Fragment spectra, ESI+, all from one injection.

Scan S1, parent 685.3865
133.0732	61	C6H10N2Na+
133.0983	64
147.0773	63
169.1389	73
183.1456	140
187.1109	91
199.0886	84
213.0876	60
217.1437	113
225.1288	63	C16H17O+
227.0921	77
227.1164	64	C12H16N2NaO+
228.1044	60
229.1510	307
230.1161	152	C12H17NNaO2+
230.1509	153
231.1158	64
243.1285	78
244.1358	159
245.1241	134	C9H17N4O4+
272.1613	59
290.1784	64
298.1775	60
312.1561	64
320.1474	134
322.1710	80
326.1559	61
326.1818	114
459.2329	211	C20H32N6NaO5+
460.2366	64
477.3216	64
525.2411	66	C24H34N6NaO6+
526.2957	113
572.2964	999
573.2916	221
573.3360	197	C27H46N6NaO6+
Ion C33H54N6NaO8+, likely [M+Na]+ of C33H54N6O8; structure open. This ion alone may not settle the call. (p = 0.87). RT = 6.1 min

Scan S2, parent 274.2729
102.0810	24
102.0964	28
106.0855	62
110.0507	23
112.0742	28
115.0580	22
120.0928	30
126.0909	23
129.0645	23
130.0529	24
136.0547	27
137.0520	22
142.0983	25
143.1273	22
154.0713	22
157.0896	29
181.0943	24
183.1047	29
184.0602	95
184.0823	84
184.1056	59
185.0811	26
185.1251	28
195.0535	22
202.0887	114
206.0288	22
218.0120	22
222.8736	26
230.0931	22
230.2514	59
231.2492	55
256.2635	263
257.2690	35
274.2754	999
Tentative composition C16H36NO2+. RT = 6.2 min

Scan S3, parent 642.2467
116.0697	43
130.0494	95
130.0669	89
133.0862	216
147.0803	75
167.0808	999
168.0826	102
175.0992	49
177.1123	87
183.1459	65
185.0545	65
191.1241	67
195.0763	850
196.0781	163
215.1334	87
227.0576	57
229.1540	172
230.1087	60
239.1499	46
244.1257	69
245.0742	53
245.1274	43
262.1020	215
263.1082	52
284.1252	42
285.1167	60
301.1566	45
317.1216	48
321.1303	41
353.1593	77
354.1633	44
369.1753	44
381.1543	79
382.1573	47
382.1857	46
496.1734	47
Low-mass fragments fit 133.0862 C6H13O3+, 130.0494 C5H8NO3+. Commonly read as 133.0862 (polyethylene glycol unit), though other structures fit. RT = 6.3 min

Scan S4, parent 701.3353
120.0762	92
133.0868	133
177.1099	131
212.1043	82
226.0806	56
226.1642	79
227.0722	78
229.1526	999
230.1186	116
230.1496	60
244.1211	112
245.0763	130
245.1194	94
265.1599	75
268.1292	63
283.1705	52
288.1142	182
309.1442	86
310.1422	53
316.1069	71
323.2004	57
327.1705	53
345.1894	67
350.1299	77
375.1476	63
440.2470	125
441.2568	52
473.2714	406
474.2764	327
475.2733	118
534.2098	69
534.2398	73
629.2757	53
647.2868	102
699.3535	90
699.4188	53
Low-mass fragments fit 133.0868 C6H13O3+. RT = 6.3 min

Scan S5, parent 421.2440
97.0732	39
122.0618	33
124.1123	37
129.1002	33
137.0752	38
142.0697	39
151.1210	756
152.1137	81
167.1216	40
169.1281	77
170.0647	36
176.0736	38
179.1135	299	C5H15N4O3+
180.1177	39
181.1042	46
207.1140	999	C11H15N2O2+
208.1172	165
209.1053	31
215.1389	270	C10H19N2O3+
216.1442	36
220.0961	46
322.1877	32
331.2126	36
Ion C21H33N4O5+, likely [M+H]+ of C21H32N4O5; structure open. Likely class: Carboxylic acids and derivatives. (p = 0.79). RT = 6.4 min

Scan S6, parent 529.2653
116.0723	38
130.0692	84
133.0814	49
177.1218	44
227.0426	66
227.1185	927	C14H15N2O+
228.0757	50
228.1053	93
228.1646	87
229.1104	50
229.1548	154	C11H21N2O3+
229.2275	32
230.2120	32
255.0330	72
255.1101	999	C10H15N4O4+
256.1173	150	C12H18NO5+
256.1510	75	C8H22N3O6+
256.1690	78	C17H22NO+
273.1158	31
283.0161	31
283.1076	309	C16H15N2O3+
283.1767	152
284.0191	31
284.1097	41
284.1714	35
Tentative composition C27H37N4O7+. This ion alone may not settle the call. (p = 0.59). RT = 6.5 min

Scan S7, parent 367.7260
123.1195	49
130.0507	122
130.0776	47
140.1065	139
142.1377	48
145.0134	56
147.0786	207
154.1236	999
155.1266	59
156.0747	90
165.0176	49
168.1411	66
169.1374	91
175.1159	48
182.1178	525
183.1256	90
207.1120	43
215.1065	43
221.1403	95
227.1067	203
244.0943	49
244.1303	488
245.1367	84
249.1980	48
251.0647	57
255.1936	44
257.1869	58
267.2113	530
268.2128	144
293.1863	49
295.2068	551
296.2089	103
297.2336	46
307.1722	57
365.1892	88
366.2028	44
Low-mass fragments fit 154.1236 C9H16NO+, 130.0507 C5H8NO3+. RT = 6.6 min

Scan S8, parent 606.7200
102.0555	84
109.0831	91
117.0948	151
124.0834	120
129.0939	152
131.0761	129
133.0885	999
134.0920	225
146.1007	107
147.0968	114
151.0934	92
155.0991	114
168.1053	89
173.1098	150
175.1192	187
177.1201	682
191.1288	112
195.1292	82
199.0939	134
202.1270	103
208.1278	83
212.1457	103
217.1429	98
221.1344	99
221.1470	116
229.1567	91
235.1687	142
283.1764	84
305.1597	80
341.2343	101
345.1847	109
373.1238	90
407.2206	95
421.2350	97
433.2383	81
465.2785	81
Low-mass fragments fit 102.0555 C4H8NO2+. RT = 6.6 min

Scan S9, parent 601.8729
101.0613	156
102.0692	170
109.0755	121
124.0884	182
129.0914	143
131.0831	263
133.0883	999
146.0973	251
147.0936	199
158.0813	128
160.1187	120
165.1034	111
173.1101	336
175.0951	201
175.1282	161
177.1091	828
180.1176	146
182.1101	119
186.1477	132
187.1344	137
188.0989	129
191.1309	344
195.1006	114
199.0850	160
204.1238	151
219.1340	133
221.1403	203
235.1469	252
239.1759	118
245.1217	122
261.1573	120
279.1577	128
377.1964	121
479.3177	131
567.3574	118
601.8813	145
Low-mass fragments fit 146.0973 C10H12N+, 129.0914 C7H13O2+, 109.0755 C6H9N2+. RT = 6.7 min

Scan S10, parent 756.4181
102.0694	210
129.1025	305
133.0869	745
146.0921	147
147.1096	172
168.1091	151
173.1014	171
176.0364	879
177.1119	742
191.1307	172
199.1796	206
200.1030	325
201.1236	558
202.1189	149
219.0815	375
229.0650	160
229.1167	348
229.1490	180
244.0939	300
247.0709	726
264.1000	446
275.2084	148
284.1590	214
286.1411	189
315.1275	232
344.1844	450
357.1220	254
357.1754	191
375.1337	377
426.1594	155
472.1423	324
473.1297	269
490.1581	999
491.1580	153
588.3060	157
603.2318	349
Low-mass fragments fit 146.0921 C5H12N3O2+, 129.1025 C6H13N2O+. RT = 6.7 min

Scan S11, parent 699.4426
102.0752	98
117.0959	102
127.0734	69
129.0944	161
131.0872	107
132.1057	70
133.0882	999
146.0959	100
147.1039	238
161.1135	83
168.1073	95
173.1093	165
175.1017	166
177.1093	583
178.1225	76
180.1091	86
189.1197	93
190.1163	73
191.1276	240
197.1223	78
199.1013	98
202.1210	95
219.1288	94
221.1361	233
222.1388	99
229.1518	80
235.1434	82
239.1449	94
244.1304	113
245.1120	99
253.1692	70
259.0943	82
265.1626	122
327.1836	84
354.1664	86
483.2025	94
Low-mass fragments fit 146.0959 C10H12N+. RT = 6.7 min

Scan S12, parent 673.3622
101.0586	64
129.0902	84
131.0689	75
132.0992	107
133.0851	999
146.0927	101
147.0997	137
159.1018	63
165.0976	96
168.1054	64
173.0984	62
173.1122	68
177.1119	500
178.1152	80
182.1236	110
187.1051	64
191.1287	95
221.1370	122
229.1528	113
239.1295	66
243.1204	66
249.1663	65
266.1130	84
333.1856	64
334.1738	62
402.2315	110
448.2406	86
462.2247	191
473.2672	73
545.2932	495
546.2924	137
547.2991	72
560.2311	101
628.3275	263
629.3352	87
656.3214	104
Low-mass fragments fit 159.1018 C8H15O3+. RT = 6.9 min

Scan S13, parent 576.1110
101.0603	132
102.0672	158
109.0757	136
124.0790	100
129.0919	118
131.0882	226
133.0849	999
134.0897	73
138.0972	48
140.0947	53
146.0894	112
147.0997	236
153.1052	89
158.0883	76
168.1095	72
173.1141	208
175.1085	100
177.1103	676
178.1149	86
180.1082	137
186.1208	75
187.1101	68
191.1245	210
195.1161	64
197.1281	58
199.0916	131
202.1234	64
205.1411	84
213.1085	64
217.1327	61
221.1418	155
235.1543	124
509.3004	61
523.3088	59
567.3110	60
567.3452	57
Low-mass fragments fit 129.0919 C7H13O2+, 109.0757 C6H9N2+, 101.0603 C5H9O2+. RT = 6.9 min

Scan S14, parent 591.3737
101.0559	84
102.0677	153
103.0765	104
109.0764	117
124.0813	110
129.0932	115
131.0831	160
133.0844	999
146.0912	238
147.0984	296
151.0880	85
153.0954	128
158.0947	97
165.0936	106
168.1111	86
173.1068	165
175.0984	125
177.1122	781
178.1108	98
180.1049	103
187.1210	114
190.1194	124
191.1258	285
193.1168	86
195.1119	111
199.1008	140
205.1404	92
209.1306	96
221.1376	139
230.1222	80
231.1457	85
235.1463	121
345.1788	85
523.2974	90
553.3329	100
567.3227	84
Low-mass fragments fit 173.1068 C11H13N2+, 109.0764 C6H9N2+. RT = 6.9 min

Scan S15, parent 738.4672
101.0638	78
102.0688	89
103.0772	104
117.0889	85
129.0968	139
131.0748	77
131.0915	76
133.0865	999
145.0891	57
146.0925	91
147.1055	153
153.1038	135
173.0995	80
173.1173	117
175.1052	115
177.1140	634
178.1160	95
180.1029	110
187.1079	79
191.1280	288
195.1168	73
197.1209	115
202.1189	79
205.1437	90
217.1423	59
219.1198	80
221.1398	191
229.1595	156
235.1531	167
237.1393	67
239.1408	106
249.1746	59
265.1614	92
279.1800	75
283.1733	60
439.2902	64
Low-mass fragments fit 146.0925 C5H12N3O2+, 133.0865 C6H13O3+. Commonly read as 133.0865 (polyethylene glycol unit), though other structures fit. RT = 7.0 min

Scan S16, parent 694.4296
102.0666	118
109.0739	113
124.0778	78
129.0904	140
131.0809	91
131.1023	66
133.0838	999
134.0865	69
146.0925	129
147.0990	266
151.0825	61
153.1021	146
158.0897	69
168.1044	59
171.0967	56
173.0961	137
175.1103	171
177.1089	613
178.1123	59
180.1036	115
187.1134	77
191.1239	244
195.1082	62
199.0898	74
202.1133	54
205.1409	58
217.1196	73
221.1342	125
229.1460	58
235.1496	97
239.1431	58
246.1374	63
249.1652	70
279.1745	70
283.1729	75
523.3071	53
Low-mass fragments fit 146.0925 C5H12N3O2+, 131.0809 C5H11N2O2+. RT = 7.0 min

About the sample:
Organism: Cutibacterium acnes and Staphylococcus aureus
Mass spectrometer: maXis
Sample: strain: KPA171202 and JE2; setting: anaerobic; extract: methanol-water (4:1); treatment: coculture; method: C18 reversed phase, maXis Q-TOF, ESI positive; medium: BHI with XAD16; material: culture XAD16 extract
Dataset: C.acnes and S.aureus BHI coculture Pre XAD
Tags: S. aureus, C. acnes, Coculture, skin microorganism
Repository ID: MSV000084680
